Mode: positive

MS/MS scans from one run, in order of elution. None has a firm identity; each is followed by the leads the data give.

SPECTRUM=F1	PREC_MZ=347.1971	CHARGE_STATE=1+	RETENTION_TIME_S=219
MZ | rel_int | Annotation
55.0548 | 52 | C4H7+
81.0702 | 85 | C6H9+
83.0858 | 49 | C6H11+
95.0856 | 77 | C7H11+
108.0811 | 68 | C7H10N+
109.1015 | 79 | C8H13+
111.0807 | 45 | C7H11O+
120.0812 | 80 | C8H10N+
121.1013 | 83 | C9H13+
123.1173 | 75 | C9H15+
126.0919 | 53 | C7H12NO+
130.0656 | 98 | C9H8N+
133.1016 | 50 | C10H13+
147.1171 | 47 | C11H15+
162.0913 | 63 | C10H12NO+ (loss of C9H15NO3)
167.1071 | 46 | C10H15O2+ (loss of C9H12N2O2)
196.0975 | 187 | C10H14NO3+ (loss of C9H13NO)
224.1282 | 1000 | C12H18NO3+ (loss of C7H9NO)
241.0975 | 166 | 
245.1286 | 103 | C14H17N2O2+ (loss of C5H10O2)
255.1127 | 214 | 
257.1649 | 745 | C16H21N2O+ (loss of C3H6O3)
258.1681 | 170 | 
277.2167 | 64 | 
283.1079 | 271 | 
284.1123 | 72 | 
285.1235 | 56 | C16H17N2O3+ (loss of C3H10O)
288.1595 | 49 | C17H22NO3+ (loss of C2H5NO)
301.1548 | 295 | C17H21N2O3+ (loss of C2H6O)
302.1600 | 75 | 
302.1756 | 131 | C18H24NO3+ (loss of CH3NO)
315.1348 | 65 | 
317.1513 | 46 | 
329.1869 | 60 | C19H25N2O3+ (loss of H2O)
330.1701 | 89 | C19H24NO4+ (loss of NH3)
347.1978 | 444 | precursor
//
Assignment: Ion formula probably C19H27N2O4+. Estimated probability 0.53.
Ranked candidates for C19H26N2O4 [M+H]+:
- COCC(=O)N1CCC2CC(=O)Nc3cc(C)ccc3OCCC2C1, p=14%
- none of these, p=86%

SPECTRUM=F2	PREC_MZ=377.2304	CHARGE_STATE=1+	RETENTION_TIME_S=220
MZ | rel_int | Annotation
55.0547 | 18 | C4H7+
67.0546 | 25 | C5H7+
72.0811 | 65 | 
81.0700 | 45 | C6H9+
83.0492 | 33 | C5H7O+
91.0543 | 20 | C7H7+
91.8873 | 20 | 
93.0701 | 18 | C7H9+
95.0855 | 48 | C7H11+
99.0440 | 19 | C5H7O2+
105.0701 | 19 | C8H9+
107.0855 | 27 | C8H11+
109.1013 | 41 | C8H13+
111.0806 | 20 | C7H11O+
121.1012 | 28 | C9H13+
123.0805 | 24 | C8H11O+
131.0858 | 18 | C10H11+
133.0652 | 20 | C9H9O+
136.0621 | 33 | 
139.0368 | 97 | C5H8NaO3+
147.0808 | 23 | C10H11O+
149.1326 | 20 | C11H17+
153.0910 | 18 | C9H13O2+
161.1322 | 22 | C12H17+
171.1017 | 34 | C9H15O3+
222.0581 | 29 | 
252.1589 | 19 | 
256.0970 | 19 | 
261.1826 | 311 | C15H26NaO2+ (loss of C5H8O3)
262.1856 | 51 | 
287.2369 | 19 | 
305.2475 | 29 | 
342.2428 | 24 | 
359.2185 | 75 | 
359.2690 | 42 | 
377.2298 | 1000 | precursor
//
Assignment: Ion formula probably C20H34NaO5+. Estimated probability 0.84.
Ranked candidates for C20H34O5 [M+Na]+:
- dinoprost, CCCCCC(O)C=CC1C(O)CC(O)C1CC=CCCCC(=O)O, p=9%
- 6-beta-Prostaglandin I1, CCCCCC(O)C=CC1C(O)CC2OC(CCCCC(=O)O)CC21, p=4%
- none of these, p=87%

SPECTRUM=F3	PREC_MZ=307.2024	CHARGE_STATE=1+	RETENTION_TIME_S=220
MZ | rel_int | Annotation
55.0548 | 93 | C4H7+
58.9965 | 23 | 
59.0495 | 32 | 
67.0236 | 22 | 
72.0811 | 39 | 
83.0856 | 70 | C6H11+
86.0965 | 113 | C5H12N+
91.8890 | 60 | 
95.0855 | 65 | C7H11+
98.0601 | 70 | C5H8NO+
105.0701 | 44 | C8H9+
107.0493 | 45 | C7H7O+
107.0856 | 42 | C8H11+
109.1015 | 50 | C8H13+ (loss of C9H14N2O3)
116.9799 | 33 | 
122.0967 | 364 | C8H12N+ (loss of C9H15NO3)
126.0552 | 38 | 
126.0916 | 114 | C7H12NO+ (loss of C10H15NO2)
126.1280 | 66 | C8H16N+ (loss of C9H11NO3)
137.0962 | 33 | 
147.1170 | 32 | 
149.0966 | 31 | 
164.1071 | 139 | C10H14NO+ (loss of C7H13NO2)
166.0866 | 41 | C9H12NO2+ (loss of C8H15NO)
182.1180 | 1000 | C10H16NO2+ (loss of C7H11NO)
183.1212 | 180 | 
195.7785 | 31 | 
203.7890 | 27 | 
247.1804 | 165 | C15H23N2O+ (loss of C2H4O2)
248.1852 | 39 | 
256.8537 | 31 | 
300.8031 | 32 | 
307.2018 | 144 | precursor
//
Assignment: Likely formula C17H26N2O3 ([M+H]+, ion C17H27N2O3+). Estimated probability 0.76.

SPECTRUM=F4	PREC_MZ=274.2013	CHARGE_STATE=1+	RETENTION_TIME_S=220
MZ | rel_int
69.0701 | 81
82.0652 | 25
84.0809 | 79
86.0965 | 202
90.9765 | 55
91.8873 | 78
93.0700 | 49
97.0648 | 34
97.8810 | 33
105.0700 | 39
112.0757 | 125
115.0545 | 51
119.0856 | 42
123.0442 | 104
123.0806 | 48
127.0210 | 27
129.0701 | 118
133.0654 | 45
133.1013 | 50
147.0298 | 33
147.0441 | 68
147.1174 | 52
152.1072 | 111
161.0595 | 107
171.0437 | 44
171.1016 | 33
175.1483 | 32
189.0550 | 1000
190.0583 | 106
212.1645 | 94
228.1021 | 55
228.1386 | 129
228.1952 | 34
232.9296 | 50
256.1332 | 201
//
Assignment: Ion formula probably C14H28NO4+.

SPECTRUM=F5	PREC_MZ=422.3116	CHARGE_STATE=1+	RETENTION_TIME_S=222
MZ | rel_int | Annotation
55.0547 | 82 | C4H7+
67.0546 | 344 | C5H7+
69.0703 | 93 | C5H9+
71.0858 | 99 | C5H11+
79.0543 | 129 | C6H7+
81.0701 | 277 | C6H9+
83.0857 | 129 | C6H11+
93.0700 | 250 | C7H9+
95.0855 | 204 | C7H11+
97.0649 | 101 | C6H9O+
99.0806 | 137 | C6H11O+
107.0856 | 147 | C8H11+
109.1013 | 426 | C8H13+
111.0805 | 69 | C7H11O+
119.0858 | 113 | C9H11+
121.1016 | 69 | C9H13+
125.0962 | 110 | C8H13O+
133.1015 | 110 | C10H13+
135.1167 | 107 | C10H15+
149.1329 | 234 | C11H17+
151.1120 | 77 | C10H15O+
155.1068 | 189 | C9H15O2+
159.1171 | 259 | C12H15+
161.1327 | 130 | C12H17+
173.1174 | 354 | C9H17O3+
177.1276 | 166 | C12H17O+
179.1434 | 80 | C12H19O+
189.1128 | 88 | C9H17O4+
227.1283 | 72 | C12H19O4+ (loss of C9H25NO3)
229.1435 | 1000 | C12H21O4+ (loss of C9H23NO3)
230.1470 | 175 | 
269.1749 | 680 | 
277.2161 | 196 | C18H29O2+ (loss of C3H15NO5)
351.2527 | 162 | C21H35O4+ (loss of H9NO3)
369.2637 | 87 | C21H37O5+ (loss of 2 H2O + NH3)
371.2576 | 92 | 
//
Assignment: Likely the lipid MG 18:1;O3 (C21H40O7, [M+NH4]+). Estimated probability 0.73.

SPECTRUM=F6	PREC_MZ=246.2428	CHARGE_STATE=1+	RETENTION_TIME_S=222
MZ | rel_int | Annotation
57.0339 | 6 | C3H5O+ (loss of C11H27NO)
57.0704 | 24 | C4H9+ (loss of C10H23NO2)
59.0496 | 6 | 
67.0545 | 13 | C5H7+ (loss of C9H25NO2)
69.0702 | 7 | C5H9+ (loss of C9H23NO2)
70.0654 | 30 | 
71.0858 | 7 | C5H11+ (loss of C9H21NO2)
81.0701 | 9 | C6H9+ (loss of C8H23NO2)
85.1012 | 7 | C6H13+ (loss of C8H19NO2)
86.0964 | 6 | 
88.0757 | 85 | 
93.0699 | 6 | C7H9+ (loss of C7H23NO2)
95.0855 | 6 | C7H11+ (loss of C7H21NO2)
97.0648 | 7 | C6H9O+ (loss of C8H23NO)
99.0440 | 5 | 
101.0597 | 9 | C5H9O2+ (loss of C9H23N)
102.0915 | 20 | 
105.0700 | 5 | 
106.0864 | 68 | 
109.0649 | 7 | 
109.1014 | 20 | C8H13+ (loss of C6H19NO2)
123.1170 | 9 | C9H15+ (loss of C5H17NO2)
124.0872 | 139 | 
125.0906 | 8 | 
147.1168 | 13 | 
169.0860 | 5 | 
173.1173 | 5 | 
202.2170 | 6 | 
211.1331 | 6 | 
228.2322 | 61 | C14H30NO+ (loss of H2O)
229.1433 | 28 | 
229.2359 | 9 | 
230.1468 | 8 | 
246.2428 | 1000 | precursor
//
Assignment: The ion is C14H32NO2+. Class: Fatty Acyls. Estimated probability 1.00.

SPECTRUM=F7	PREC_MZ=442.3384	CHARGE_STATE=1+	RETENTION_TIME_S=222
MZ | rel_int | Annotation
57.0340 | 81 | C3H5O+
59.0496 | 1000 | C3H7O+
60.0530 | 46 | 
91.8879 | 23 | 
97.0649 | 16 | 
99.0806 | 19 | 
115.0756 | 29 | 
117.0912 | 336 | C6H13O2+
118.0944 | 24 | 
121.1013 | 15 | 
121.9904 | 13 | 
138.0915 | 26 | 
142.0270 | 22 | 
145.1015 | 21 | 
157.8794 | 15 | 
160.0158 | 13 | 
165.9328 | 14 | 
175.1331 | 103 | C9H19O3+
175.1594 | 14 | 
233.1748 | 37 | 
251.1853 | 16 | 
255.2101 | 16 | 
255.7682 | 13 | 
272.1275 | 16 | 
277.2165 | 30 | 
282.8779 | 15 | 
287.1400 | 41 | 
291.2165 | 14 | 
292.6887 | 13 | 
295.2269 | 52 | C18H31O3+ (loss of C3H17NO5)
301.1537 | 31 | 
301.3749 | 14 | 
305.1496 | 36 | 
335.0360 | 14 | 
335.1118 | 14 | 
353.2476 | 26 | 
//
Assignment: Likely PPG (7), CC(O)COC(C)COC(C)COC(C)COC(C)COC(C)COC(C)CO (C21H44O8, [M+NH4]+). Class: Organooxygen compounds. Estimated probability 0.83.
Ranked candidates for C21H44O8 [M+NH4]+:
- PPG (7), CC(O)COC(C)COC(C)COC(C)COC(C)COC(C)COC(C)CO, p=83%
- CC(O)COCC(C)OCC(C)OCC(C)OCC(C)OCC(C)OCC(C)O, p=3%
- none of these, p=14%

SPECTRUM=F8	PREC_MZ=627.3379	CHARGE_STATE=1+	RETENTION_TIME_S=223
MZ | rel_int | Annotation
55.0547 | 49 | C4H7+
60.0114 | 34 | 
69.9170 | 39 | 
83.0857 | 140 | C6H11+
86.0968 | 43 | C5H12N+
108.0810 | 75 | C7H10N+
126.0916 | 414 | C7H12NO+
149.8376 | 45 | 
150.0914 | 270 | C9H12NO+
154.0866 | 60 | C8H12NO2+
166.0864 | 499 | C9H12NO2+
167.0902 | 40 | 
168.1019 | 306 | C9H14NO2+
180.1031 | 51 | C10H14NO2+
184.0971 | 538 | C9H14NO3+
245.1539 | 41 | C16H21O2+
273.1605 | 144 | C16H21N2O2+
275.1763 | 161 | C16H23N2O2+
291.1703 | 1000 | C16H23N2O3+
292.1739 | 185 | 
293.1865 | 177 | C16H25N2O3+
303.1701 | 64 | C17H23N2O3+
309.1816 | 153 | C16H25N2O4+
448.3063 | 55 | C26H42NO5+ (loss of C7H5N3O3)
//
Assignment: Likely formula C33H46N4O8 ([M+H]+, ion C33H47N4O8+). Class: Tetrapyrroles and derivatives. Estimated probability 0.80.

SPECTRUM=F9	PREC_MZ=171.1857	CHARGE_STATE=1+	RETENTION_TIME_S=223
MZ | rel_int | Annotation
55.0547 | 25 | 
69.0703 | 21 | 
71.0495 | 25 | 
72.0447 | 87 | 
72.0811 | 130 | C4H10N+ (loss of C6H13N)
83.0857 | 34 | 
86.0966 | 87 | C5H12N+ (loss of C5H11N)
88.9527 | 77 | 
89.0710 | 106 | 
91.8892 | 27 | 
93.0699 | 26 | 
95.0856 | 32 | 
97.0077 | 29 | 
100.1121 | 897 | C6H14N+ (loss of C4H9N)
101.1155 | 61 | 
107.0856 | 22 | 
109.1015 | 52 | 
111.0807 | 61 | 
113.1075 | 264 | C6H13N2+ (loss of C4H10)
122.0195 | 43 | 
125.0964 | 49 | 
128.1436 | 41 | C8H18N+ (loss of C2H5N)
130.0083 | 38 | 
130.9668 | 60 | 
132.0041 | 40 | 
141.1391 | 33 | 
142.1467 | 1000 | 
143.1442 | 21 | 
143.1498 | 99 | 
145.0651 | 21 | 
148.0186 | 27 | 
148.0279 | 32 | 
148.9771 | 65 | 
150.0143 | 113 | 
154.1227 | 43 | 
171.1858 | 183 | precursor
//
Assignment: Likely formula C10H22N2 ([M+H]+, ion C10H23N2+). Estimated probability 0.87.
Ranked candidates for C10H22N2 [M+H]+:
- N,N,N',N'-tetraethylethene-1,2-diamine, CCN(C=CN(CC)CC)CC, p=15%
- none of these, p=85%

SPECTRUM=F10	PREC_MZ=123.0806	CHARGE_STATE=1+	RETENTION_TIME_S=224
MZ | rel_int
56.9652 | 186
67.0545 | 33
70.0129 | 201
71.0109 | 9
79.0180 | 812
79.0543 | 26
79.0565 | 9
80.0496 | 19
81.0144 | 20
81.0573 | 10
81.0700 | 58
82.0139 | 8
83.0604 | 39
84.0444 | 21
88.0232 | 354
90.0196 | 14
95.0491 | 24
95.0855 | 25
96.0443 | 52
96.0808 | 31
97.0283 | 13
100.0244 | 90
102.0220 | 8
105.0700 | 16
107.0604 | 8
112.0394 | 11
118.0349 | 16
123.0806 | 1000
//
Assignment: Likely formula C8H10O ([M+H]+, ion C8H11O+).

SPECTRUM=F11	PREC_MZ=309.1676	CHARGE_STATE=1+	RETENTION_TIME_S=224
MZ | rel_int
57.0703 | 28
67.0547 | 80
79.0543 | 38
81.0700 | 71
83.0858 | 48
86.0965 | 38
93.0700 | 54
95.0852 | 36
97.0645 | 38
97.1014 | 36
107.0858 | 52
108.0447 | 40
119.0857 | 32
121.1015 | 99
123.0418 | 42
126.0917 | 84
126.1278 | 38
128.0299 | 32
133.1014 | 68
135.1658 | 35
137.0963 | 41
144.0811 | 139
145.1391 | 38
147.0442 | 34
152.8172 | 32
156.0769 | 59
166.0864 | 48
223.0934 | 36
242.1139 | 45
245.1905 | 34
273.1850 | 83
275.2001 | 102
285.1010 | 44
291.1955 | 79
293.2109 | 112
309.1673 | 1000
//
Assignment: Small ions: 156.0769 C6H10N3O2+, 144.0811 C10H10N+, 137.0963 C9H13O+, 133.1014 C10H13+, 126.1278 C8H16N+, 126.0917 C7H12NO+, 121.1015 C9H13+, 119.0857 C9H11+, 108.0447 C6H6NO+, 107.0858 C8H11+, 97.1014 C7H13+, 97.0645 C6H9O+, 95.0852 C7H11+, 93.0700 C7H9+, 86.0965 C5H12N+, 83.0858 C6H11+, 81.0700 C6H9+, 79.0543 C6H7+, 67.0547 C5H7+, 57.0703 C4H9+. Often a marker: 86.0965 (leucine or isoleucine immonium); isomers are possible. Formula: undetermined. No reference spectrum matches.

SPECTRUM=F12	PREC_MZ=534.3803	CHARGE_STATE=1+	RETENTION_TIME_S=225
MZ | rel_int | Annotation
70.0654 | 317 | C4H8N+
95.0492 | 64 | C6H7O+
100.0757 | 80 | C5H10NO+
105.0700 | 62 | C8H9+
109.0649 | 76 | C7H9O+
121.0651 | 227 | C8H9O+
121.1014 | 77 | C9H13+
135.0807 | 75 | C9H11O+
145.1015 | 76 | C11H13+
147.0806 | 73 | C10H11O+
147.1171 | 149 | C11H15+
161.0963 | 177 | C11H13O+
161.1325 | 138 | C12H17+
163.1120 | 63 | C11H15O+
165.0912 | 81 | C10H13O2+
173.1329 | 80 | C13H17+
178.1231 | 78 | C11H16NO+
182.1179 | 65 | C10H16NO2+
255.2109 | 156 | C19H27+
281.2262 | 322 | C21H29+
299.2368 | 494 | C21H31O+
300.2397 | 118 | 
317.2476 | 207 | C21H33O2+
318.2501 | 85 | 
350.1023 | 587 | 
351.1059 | 134 | 
392.1148 | 82 | 
427.3211 | 383 | C28H43O3+ (loss of C3H9NO3)
428.3234 | 93 | 
456.3471 | 189 | C29H46NO3+ (loss of C2H6O3)
457.3498 | 101 | 
474.3581 | 1000 | C29H48NO4+ (loss of C2H4O2)
475.1866 | 113 | 
475.3611 | 350 | 
516.3684 | 75 | C31H50NO5+ (loss of H2O)
534.3802 | 623 | precursor
//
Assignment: Ion formula probably C31H52NO6+. Estimated probability 0.73.

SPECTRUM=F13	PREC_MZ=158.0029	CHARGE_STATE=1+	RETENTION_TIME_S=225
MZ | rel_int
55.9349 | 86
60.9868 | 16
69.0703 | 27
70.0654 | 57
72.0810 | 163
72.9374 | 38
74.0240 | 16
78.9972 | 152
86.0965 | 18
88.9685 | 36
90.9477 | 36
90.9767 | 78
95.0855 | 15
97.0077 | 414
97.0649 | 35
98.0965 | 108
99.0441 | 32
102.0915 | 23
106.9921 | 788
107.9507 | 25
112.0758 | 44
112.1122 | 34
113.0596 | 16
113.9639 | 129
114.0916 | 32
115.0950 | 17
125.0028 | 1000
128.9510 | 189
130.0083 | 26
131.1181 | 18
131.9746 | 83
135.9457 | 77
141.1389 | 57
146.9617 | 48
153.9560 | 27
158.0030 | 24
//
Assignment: Formula: undetermined. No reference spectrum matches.

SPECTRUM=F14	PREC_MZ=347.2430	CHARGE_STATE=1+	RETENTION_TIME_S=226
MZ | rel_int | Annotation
67.0546 | 205 | C5H7+
69.0702 | 119 | C5H9+
79.0544 | 96 | C6H7+
81.0700 | 239 | C6H9+
93.0699 | 209 | C7H9+
95.0855 | 245 | C7H11+
107.0856 | 151 | C8H11+
109.1013 | 162 | C8H13+
111.0807 | 100 | C7H11O+
119.0858 | 165 | C9H11+
121.1015 | 227 | C9H13+
123.0806 | 105 | C8H11O+
133.1015 | 127 | C10H13+
135.1171 | 99 | C10H15+
145.1014 | 102 | C11H13+
147.1171 | 206 | C11H15+
149.0964 | 93 | C10H13O+ (loss of C8H22O5)
153.0914 | 102 | C9H13O2+ (loss of C9H22O4)
159.1169 | 106 | C12H15+ (loss of C6H20O6)
171.1170 | 98 | C13H15+ (loss of C5H20O6)
173.1172 | 95 | C9H17O3+ (loss of C9H18O3)
195.1386 | 141 | 
196.0973 | 182 | 
224.1283 | 1000 | 
235.1697 | 167 | C15H23O2+ (loss of C3H12O4)
241.0974 | 112 | 
241.1109 | 157 | 
255.1130 | 99 | 
259.1217 | 116 | 
275.2007 | 690 | C18H27O2+ (loss of H8O4)
276.2044 | 195 | 
283.1077 | 185 | 
285.1010 | 458 | 
293.2115 | 721 | C18H29O3+ (loss of 3 H2O)
294.2144 | 201 | 
303.1116 | 162 | 
//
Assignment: Likely formula C18H34O6 ([M+H]+, ion C18H35O6+). Estimated probability 0.93.

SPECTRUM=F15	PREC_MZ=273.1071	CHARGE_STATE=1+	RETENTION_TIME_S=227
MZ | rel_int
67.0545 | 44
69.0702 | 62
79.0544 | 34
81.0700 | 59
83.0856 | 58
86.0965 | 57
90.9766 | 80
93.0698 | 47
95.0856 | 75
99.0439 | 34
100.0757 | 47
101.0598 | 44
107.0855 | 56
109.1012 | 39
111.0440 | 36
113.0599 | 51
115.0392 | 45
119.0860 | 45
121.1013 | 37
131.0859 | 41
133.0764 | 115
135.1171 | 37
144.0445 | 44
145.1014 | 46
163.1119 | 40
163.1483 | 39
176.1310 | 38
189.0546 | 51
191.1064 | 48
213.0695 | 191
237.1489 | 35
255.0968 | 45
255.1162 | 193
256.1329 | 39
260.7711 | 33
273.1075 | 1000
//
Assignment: Neutral losses: H2O to 255.0968. Small ions: 145.1014 C11H13+, 133.0764 C8H9N2+, 131.0859 C10H11+, 121.1013 C9H13+, 119.0860 C9H11+, 115.0392 C5H7O3+, 113.0599 C6H9O2+, 111.0440 C6H7O2+, 107.0855 C8H11+, 101.0598 C5H9O2+, 100.0757 C5H10NO+, 99.0439 C5H7O2+, 95.0856 C7H11+, 93.0698 C7H9+, 86.0965 C5H12N+, 83.0856 C6H11+, 81.0700 C6H9+, 79.0544 C6H7+, 69.0702 C5H9+, 67.0545 C5H7+. Often a marker: 86.0965 (leucine or isoleucine immonium); isomers are possible. Formula: undetermined. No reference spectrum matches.
